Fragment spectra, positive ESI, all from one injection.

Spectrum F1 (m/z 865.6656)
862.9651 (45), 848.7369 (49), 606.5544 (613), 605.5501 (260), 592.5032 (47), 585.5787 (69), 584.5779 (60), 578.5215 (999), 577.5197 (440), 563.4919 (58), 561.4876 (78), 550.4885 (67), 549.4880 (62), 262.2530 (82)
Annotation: Best ion formula, uncertain: C53H94KO6+. RT = 9.9 min.
Assigned peaks: 549.4880 C35H65O4+; 561.4876 C36H65O4+; 563.4919 C38H68K+; 577.5197 C37H69O4+; 578.5215 C39H71K+•; 585.5787 C37H77O4+; 605.5501 C39H73O4+

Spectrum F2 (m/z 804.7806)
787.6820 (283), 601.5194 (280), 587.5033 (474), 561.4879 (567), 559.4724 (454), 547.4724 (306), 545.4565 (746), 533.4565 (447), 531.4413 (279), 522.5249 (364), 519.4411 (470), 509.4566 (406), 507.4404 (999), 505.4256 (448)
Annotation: Best ion formula, uncertain: C52H102NO4+. Much of the strong signal is not assigned to this ion. RT = 9.7 min

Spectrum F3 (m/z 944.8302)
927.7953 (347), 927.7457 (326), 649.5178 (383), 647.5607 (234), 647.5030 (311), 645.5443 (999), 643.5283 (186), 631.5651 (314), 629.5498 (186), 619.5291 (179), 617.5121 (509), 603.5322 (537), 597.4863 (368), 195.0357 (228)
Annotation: C59H110NO7+; most likely C59H106O7 as [M+NH4]+. No structure assigned. Likely class: Glycerolipids. Confidence 0.92. RT = 9.7 min.
Assigned peaks: 603.5322 C39H71O4+; 617.5121 C39H69O5+; 619.5291 C39H71O5+; 629.5498 C41H73O4+; 631.5651 C41H75O4+; 643.5283 C41H71O5+; 645.5443 C41H73O5+; 647.5607 C41H75O5+; 927.7953 C59H107O7+ (loss of NH3)

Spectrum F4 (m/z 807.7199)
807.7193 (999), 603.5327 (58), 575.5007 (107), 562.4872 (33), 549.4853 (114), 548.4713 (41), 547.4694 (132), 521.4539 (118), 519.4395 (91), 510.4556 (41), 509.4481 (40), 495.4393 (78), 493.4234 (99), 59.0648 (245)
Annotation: Composition C49H95N2O6+; not identified further. This ion alone may not settle the call. Confidence 0.96. RT = 9.7 min.
Assigned peaks: 495.4393 C31H59O4+; 510.4556 C31H60NO4+; 562.4872 C35H64NO4+; 807.7193 C49H95N2O6+ precursor

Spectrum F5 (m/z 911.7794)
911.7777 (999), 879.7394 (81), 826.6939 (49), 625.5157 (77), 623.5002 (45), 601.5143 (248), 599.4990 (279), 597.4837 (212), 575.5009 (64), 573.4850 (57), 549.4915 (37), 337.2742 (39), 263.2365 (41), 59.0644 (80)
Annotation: Best ion formula, uncertain: C57H103N2O6+. This ion alone may not settle the call. Confidence 0.77. RT = 10.0 min.
Assigned peaks: 263.2365 C18H31O+; 337.2742 C21H37O3+; 597.4837 C34H65N2O6+; 599.4990 C34H67N2O6+; 601.5143 C34H69N2O6+; 826.6939 C52H92NO6+ (loss of C5H11N); 911.7777 C57H103N2O6+ precursor

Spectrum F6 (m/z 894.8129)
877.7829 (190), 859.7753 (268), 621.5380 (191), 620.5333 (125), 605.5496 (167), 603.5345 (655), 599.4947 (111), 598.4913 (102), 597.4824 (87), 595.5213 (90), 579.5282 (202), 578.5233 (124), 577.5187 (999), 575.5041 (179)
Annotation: Best ion formula, uncertain: C55H108NO7+. RT = 9.6 min.
Assigned peaks: 577.5187 C37H69O4+; 605.5496 C39H73O4+; 621.5380 C38H71NO5+•; 859.7753 C55H103O6+ (loss of H2O + NH3); 877.7829 C55H105O7+ (loss of NH3)

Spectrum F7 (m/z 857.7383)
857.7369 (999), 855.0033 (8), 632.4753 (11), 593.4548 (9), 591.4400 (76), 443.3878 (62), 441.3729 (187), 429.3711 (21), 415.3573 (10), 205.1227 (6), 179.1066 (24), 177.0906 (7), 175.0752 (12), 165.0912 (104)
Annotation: Best ion formula, uncertain: C58H97O4+. Confidence 0.73. RT = 10.7 min.
Assigned peaks: 165.0912 C10H13O2+; 175.0752 C11H11O2+; 179.1066 C11H15O2+; 415.3573 C28H47O2+; 429.3711 C29H49O2+; 441.3729 C30H49O2+; 443.3878 C30H51O2+; 591.4400 C39H59O4+; 593.4548 C39H61O4+; 857.7369 C58H97O4+ precursor

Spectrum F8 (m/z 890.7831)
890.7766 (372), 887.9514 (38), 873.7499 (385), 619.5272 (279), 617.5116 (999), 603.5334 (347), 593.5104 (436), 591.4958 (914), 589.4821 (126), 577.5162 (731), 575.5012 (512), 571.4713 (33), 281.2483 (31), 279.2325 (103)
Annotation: Best ion formula, uncertain: C55H104NO7+. RT = 9.4 min.
Assigned peaks: 279.2325 C18H31O2+; 575.5012 C37H67O4+; 577.5162 C37H69O4+; 589.4821 C37H65O5+; 591.4958 C37H67O5+; 593.5104 C37H69O5+; 603.5334 C39H71O4+; 617.5116 C39H69O5+; 619.5272 C39H71O5+; 873.7499 C55H101O7+ (loss of NH3); 890.7766 C55H104NO7+ precursor

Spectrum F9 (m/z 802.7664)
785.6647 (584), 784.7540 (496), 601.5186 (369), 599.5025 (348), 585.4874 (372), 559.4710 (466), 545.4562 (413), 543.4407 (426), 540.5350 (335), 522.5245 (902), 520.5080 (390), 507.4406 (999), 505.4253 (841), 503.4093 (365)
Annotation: Best ion formula, uncertain: C52H100NO4+. A better scan would help confirm this. RT = 9.5 min

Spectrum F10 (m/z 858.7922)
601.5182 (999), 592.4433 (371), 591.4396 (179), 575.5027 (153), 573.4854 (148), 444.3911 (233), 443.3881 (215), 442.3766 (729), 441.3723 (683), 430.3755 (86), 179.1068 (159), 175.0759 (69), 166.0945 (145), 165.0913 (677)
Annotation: Best ion formula, uncertain: C55H104NO5+. RT = 10.7 min.
Assigned peaks: 165.0913 C10H13O2+; 175.0759 C11H11O2+; 179.1068 C11H15O2+; 441.3723 C30H49O2+; 443.3881 C30H51O2+; 573.4854 C37H65O4+; 575.5027 C37H67O4+; 601.5182 C39H69O4+

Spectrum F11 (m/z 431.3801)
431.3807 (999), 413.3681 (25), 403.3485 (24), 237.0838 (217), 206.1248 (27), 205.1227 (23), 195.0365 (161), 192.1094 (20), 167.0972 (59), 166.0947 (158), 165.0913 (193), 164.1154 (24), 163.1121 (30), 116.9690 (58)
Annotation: Best ion formula, uncertain: C29H49O2+. What was isolated is the M+2 isotope of that ion. RT = 10.8 min

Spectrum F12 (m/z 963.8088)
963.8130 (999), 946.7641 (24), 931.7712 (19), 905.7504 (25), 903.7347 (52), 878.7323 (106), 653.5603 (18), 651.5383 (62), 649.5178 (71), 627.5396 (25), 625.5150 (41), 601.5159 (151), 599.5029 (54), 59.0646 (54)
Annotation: Best ion formula, uncertain: C61H107N2O6+. This ion alone may not settle the call. Confidence 0.82. RT = 10.2 min.
Assigned peaks: 625.5150 C36H69N2O6+; 651.5383 C43H71O4+; 653.5603 C42H73N2O3+; 903.7347 C58H97NO6+•; 905.7504 C58H99NO6+•; 963.8130 C61H107N2O6+ precursor

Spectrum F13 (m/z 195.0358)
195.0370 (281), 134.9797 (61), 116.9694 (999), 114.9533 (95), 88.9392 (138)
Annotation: Reads as inorganic or metal-containing ion. Confidence 0.80. RT = 10.8 min

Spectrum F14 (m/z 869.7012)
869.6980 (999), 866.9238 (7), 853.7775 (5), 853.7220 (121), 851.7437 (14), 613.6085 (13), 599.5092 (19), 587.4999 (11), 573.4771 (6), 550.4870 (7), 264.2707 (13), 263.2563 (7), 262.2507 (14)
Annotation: Best ion formula, uncertain: C53H98KO6+. This ion alone may not settle the call. RT = 10.3 min

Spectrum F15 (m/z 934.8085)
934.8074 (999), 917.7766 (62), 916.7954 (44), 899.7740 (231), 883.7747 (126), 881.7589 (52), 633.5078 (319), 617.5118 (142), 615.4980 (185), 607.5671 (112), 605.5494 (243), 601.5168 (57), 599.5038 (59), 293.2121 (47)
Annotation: Best ion formula, uncertain: C57H108NO8+. RT = 9.5 min.
Assigned peaks: 293.2121 C18H29O3+; 601.5168 C39H69O4+; 605.5494 C39H73O4+; 607.5671 C39H75O4+; 617.5118 C39H69O5+; 633.5078 C39H69O6+; 881.7589 C57H101O6+ (loss of 2 H2O + NH3); 899.7740 C57H103O7+ (loss of H2O + NH3); 916.7954 C57H106NO7+ (loss of H2O); 917.7766 C57H105O8+ (loss of NH3); 934.8074 C57H108NO8+ precursor

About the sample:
Sample origin: Homo sapiens
Study design: Lipidomics of subcutaneous white adipose tissue biopsies from patients carrying different hormone-sensitive lipase (HSL) variants. The design compares wild type, heterozygous and knockout HSL carriers.
Method: QTOF positive mode
Material: white subcutaneous adipose tissue
Title: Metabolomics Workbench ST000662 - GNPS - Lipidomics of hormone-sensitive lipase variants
